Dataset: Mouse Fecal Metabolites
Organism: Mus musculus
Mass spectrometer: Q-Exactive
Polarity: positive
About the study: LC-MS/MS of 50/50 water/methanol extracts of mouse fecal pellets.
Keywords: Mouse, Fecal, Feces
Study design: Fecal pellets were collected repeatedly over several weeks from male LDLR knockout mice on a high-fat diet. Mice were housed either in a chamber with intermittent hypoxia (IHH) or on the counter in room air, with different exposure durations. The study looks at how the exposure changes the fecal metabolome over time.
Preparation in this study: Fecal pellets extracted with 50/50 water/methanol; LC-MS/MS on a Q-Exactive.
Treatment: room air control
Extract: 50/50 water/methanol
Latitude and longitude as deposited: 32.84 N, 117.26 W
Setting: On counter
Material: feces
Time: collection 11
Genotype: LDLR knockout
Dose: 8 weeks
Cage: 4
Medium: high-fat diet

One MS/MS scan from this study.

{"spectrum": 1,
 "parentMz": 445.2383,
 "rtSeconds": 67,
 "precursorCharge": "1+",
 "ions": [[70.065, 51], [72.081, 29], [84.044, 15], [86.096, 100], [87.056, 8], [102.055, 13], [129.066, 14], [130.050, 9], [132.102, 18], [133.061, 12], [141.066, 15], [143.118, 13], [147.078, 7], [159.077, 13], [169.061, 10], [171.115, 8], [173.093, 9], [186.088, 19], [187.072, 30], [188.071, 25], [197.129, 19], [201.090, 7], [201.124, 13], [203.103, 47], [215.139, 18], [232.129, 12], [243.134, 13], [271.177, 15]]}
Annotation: Low-mass fragments fit 130.050 C5H8NO3+, 102.055 C4H8NO2+, 87.056 C3H7N2O+, 86.096 C5H12N+, 84.044 C4H6NO+, 72.081 C4H10N+, 70.065 C4H8N+. No confident formula. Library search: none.
